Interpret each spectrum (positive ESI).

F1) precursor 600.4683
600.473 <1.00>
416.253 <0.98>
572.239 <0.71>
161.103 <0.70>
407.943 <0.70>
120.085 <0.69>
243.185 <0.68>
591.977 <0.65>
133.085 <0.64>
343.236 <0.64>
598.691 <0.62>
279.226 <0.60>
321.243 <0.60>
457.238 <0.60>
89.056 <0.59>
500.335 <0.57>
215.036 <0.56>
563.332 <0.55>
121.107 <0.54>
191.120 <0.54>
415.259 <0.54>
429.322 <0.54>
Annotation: Tentative composition C30H66NO10+. The call may need more than this one scan. Much of the strong signal is not assigned to this ion. Observed at 403 s.

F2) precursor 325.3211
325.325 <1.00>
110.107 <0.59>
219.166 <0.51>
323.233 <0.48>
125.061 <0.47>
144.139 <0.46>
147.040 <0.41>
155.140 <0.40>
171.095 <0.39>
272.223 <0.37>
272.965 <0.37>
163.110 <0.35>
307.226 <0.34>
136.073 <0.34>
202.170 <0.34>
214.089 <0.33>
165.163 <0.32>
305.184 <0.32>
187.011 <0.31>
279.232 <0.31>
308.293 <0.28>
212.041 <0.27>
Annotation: Mass differences fit NH3 to 308.293. By mass alone: 125.061 C7H9O2+. Observed at 352 s.

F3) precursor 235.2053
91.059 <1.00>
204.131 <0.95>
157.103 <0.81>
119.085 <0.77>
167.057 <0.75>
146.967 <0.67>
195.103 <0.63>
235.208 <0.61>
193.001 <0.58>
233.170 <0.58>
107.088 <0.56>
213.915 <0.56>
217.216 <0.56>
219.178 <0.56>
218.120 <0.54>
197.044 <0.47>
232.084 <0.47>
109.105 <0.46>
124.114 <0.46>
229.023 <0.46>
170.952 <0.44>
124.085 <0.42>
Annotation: Tentative composition C16H27O+. Another ion of the same compound would help confirm this. Much of the strong signal is not assigned to this ion. Observed at 347 s.

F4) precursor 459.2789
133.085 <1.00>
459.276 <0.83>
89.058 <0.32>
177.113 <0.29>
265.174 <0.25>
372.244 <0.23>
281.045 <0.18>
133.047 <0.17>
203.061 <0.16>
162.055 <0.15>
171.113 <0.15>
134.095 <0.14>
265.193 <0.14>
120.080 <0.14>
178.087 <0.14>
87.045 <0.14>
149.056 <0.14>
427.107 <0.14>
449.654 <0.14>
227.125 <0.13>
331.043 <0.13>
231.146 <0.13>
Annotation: By mass alone: 87.045 C4H7O2+. Observed at 167 s.

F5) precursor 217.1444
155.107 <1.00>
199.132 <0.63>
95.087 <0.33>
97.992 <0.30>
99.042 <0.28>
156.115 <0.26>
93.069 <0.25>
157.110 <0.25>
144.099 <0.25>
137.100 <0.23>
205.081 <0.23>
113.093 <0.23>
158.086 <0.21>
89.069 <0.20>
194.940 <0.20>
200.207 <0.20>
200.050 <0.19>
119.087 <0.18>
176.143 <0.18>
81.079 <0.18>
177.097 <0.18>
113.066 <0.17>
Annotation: Ion C11H21O4+, likely [M+H]+ of C11H20O4; structure open. Observed at 226 s.

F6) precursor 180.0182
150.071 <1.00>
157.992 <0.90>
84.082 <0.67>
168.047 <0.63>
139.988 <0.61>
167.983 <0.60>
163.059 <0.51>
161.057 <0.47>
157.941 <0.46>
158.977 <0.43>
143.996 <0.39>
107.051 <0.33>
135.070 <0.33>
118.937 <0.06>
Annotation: Mass differences fit 2 H2O to 143.996. Observed at 70 s.

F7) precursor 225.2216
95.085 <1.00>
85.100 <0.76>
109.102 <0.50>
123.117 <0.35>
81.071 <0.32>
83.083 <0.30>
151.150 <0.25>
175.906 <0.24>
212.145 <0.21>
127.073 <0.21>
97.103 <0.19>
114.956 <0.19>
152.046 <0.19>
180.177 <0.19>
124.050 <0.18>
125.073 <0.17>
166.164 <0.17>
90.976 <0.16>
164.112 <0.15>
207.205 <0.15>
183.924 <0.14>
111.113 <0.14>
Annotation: Tentative composition C15H29O+. Observed at 450 s.

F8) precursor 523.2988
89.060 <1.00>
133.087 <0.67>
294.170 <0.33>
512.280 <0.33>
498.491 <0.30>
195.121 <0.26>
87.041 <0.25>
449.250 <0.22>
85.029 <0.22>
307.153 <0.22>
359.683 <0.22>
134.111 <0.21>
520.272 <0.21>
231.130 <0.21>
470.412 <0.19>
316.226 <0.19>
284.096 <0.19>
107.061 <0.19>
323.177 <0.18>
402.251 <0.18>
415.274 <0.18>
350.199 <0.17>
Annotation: By mass alone: 89.060 C4H9O2+, 85.029 C4H5O2+. Often a marker: 89.060 (polyethylene glycol unit); isomers are possible. Observed at 197 s.

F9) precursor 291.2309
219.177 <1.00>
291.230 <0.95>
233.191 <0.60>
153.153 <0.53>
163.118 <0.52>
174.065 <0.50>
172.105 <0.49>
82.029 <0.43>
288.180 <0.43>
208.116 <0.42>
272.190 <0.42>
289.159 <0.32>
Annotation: Ion formula C17H32NaO2+; adduct and structure open. Another ion of the same compound would help confirm this. Much of the strong signal is not assigned to this ion. Observed at 459 s.

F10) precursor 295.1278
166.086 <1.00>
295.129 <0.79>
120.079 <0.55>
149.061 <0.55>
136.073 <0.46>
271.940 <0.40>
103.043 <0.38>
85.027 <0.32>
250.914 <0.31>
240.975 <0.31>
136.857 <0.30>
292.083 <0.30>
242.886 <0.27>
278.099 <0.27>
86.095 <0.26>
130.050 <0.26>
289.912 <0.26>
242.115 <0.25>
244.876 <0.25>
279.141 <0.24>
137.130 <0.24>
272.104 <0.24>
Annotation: Ranked ion formulas (unconfirmed): C14H19N2O5+, score 0.47. Mass differences fit C5H7NO3 to 166.086. By mass alone: 130.050 C5H8NO3+. Observed at 129 s.

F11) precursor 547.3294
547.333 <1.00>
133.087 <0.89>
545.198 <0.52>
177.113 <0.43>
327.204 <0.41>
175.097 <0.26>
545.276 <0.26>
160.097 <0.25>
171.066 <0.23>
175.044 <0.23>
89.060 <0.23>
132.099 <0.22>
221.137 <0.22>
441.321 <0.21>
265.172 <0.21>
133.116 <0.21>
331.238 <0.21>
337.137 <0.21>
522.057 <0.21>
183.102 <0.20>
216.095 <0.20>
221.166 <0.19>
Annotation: By mass alone: 89.060 C4H9O2+. Often a marker: 89.060 (polyethylene glycol unit); isomers are possible. Observed at 176 s.

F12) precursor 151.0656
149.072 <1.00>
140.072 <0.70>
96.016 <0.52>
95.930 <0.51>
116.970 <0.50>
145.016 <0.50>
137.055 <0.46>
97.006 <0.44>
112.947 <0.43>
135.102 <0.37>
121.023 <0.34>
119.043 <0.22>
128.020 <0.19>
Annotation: Not annotated. Observed at 236 s.

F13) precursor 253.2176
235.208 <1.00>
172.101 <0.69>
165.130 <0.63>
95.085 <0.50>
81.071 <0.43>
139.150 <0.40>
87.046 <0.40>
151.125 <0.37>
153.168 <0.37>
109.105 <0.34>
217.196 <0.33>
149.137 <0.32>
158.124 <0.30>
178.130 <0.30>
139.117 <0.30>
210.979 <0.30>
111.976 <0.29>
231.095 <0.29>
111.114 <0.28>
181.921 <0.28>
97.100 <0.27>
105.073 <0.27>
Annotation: Tentative composition C16H29O2+. Much of the strong signal is not assigned to this ion. Observed at 345 s.

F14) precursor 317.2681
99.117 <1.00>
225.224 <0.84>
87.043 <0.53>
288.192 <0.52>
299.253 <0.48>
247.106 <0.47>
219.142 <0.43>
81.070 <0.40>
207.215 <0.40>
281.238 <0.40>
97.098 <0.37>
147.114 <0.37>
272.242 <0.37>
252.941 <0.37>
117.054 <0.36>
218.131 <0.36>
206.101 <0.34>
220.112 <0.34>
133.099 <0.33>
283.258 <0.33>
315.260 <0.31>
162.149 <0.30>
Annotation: Tentatively the lipid MG 15:0 (C18H36O4, [M+H]+). Much of the strong signal is not assigned to this ion. Observed at 425 s.

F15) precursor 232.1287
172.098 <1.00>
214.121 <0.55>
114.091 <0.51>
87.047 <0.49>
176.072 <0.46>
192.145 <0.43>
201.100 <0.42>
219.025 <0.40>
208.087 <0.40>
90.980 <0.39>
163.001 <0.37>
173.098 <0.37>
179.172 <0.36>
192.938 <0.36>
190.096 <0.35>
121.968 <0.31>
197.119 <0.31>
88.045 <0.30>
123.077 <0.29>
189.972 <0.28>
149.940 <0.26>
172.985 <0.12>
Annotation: Ranked ion formulas (unconfirmed): C9H18N3O4+, score 0.28. Observed at 260 s.

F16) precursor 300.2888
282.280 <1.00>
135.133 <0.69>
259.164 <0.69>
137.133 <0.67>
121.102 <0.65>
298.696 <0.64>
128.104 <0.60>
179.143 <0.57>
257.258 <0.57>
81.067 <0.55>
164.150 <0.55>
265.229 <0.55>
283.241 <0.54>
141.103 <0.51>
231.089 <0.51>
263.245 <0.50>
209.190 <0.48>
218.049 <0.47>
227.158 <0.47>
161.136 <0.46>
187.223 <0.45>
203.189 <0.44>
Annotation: Tentative composition C18H38NO2+. Much of the strong signal is not assigned to this ion. Observed at 372 s.

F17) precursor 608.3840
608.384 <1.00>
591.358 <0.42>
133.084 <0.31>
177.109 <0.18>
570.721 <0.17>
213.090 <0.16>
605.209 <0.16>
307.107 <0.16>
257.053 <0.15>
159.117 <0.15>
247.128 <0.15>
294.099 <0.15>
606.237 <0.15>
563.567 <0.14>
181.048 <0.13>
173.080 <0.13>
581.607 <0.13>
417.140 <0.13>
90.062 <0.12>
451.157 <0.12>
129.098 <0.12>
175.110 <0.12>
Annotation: Tentative composition C26H58NO14+. A better scan would help confirm this. Observed at 177 s.

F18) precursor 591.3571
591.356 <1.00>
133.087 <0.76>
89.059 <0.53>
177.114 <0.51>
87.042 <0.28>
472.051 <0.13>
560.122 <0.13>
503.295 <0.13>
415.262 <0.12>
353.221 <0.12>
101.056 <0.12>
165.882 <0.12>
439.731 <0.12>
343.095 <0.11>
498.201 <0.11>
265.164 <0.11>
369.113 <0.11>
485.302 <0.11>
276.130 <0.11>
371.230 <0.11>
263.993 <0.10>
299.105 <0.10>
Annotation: Likely HO-PEG13-OH, OCCOCCOCCOCCOCCOCCOCCOCCOCCOCCOCCOCCOCCO (C26H54O14, [M+H]+). Observed at 182 s.

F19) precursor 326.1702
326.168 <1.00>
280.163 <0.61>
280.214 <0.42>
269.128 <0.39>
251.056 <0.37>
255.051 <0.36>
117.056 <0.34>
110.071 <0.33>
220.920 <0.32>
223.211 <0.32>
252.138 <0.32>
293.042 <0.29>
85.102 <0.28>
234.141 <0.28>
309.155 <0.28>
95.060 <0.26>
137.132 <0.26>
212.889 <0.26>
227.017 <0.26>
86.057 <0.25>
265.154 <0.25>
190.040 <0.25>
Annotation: Mass differences fit CH2O2 to 280.163. By mass alone: 85.102 C6H13+. Observed at 129 s.

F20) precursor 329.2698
237.223 <1.00> C16H29O+ (C3H8O3 lost)
219.212 <0.50> C16H27+
121.103 <0.39> C9H13+
311.258 <0.38> C19H35O3+ (H2O lost)
255.234 <0.31> C16H31O2+ (C3H6O2 lost)
107.086 <0.22> C8H11+
329.268 <0.21> C19H37O4+ (precursor)
149.135 <0.18>
220.214 <0.18>
93.070 <0.16> C7H9+
238.224 <0.15>
282.280 <0.14>
135.116 <0.13>
123.115 <0.12>
256.237 <0.12>
163.147 <0.12>
95.085 <0.11> C7H11+
137.132 <0.10> C10H17+
109.100 <0.10> C8H13+
98.107 <0.09>
127.145 <0.09>
312.264 <0.09>
Annotation: Likely the lipid MG 16:1 (C19H36O4, [M+H]+). Observed at 416 s.

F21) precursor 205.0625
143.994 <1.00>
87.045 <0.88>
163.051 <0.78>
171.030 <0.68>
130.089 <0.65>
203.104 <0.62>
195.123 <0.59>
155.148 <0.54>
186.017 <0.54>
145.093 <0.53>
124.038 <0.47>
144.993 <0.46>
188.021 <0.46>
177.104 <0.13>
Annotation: Tentative composition C13H10NaO+. Another ion of the same compound would help confirm this. Much of the strong signal is not assigned to this ion. Observed at 312 s.

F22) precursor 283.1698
107.049 <1.00> C7H7O+
283.172 <0.32> C19H23O2+ (precursor)
189.129 <0.15> C13H17O+ (C6H6O lost)
225.158 <0.12>
200.072 <0.11>
137.067 <0.11>
264.217 <0.11>
107.076 <0.10>
147.083 <0.09>
273.103 <0.09>
213.979 <0.09>
271.076 <0.09>
240.100 <0.09>
210.085 <0.09>
89.061 <0.08>
141.086 <0.08>
253.318 <0.08>
202.114 <0.08>
133.062 <0.08>
201.134 <0.08>
265.161 <0.08> C19H21O+ (H2O lost)
108.049 <0.07>
Annotation: Ion C19H23O2+, likely [M+H]+ of C19H22O2; structure open. Observed at 222 s.

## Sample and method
Organism or sample type: Homo sapiens
Mass spectrometer: maXis
Study design: Skin swabs from Hadza people and from chimpanzees, plus environmental items such as repellents, were profiled by untargeted LC-MS/MS. The design compares skin of different body sites and species against control blanks.
Preparation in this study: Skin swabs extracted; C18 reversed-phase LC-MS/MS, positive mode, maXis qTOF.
Run details: material: skin swab; method: C18 reversed-phase, positive mode, maXis
Title: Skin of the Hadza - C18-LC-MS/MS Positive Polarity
Keywords: food, honey, plants, environment
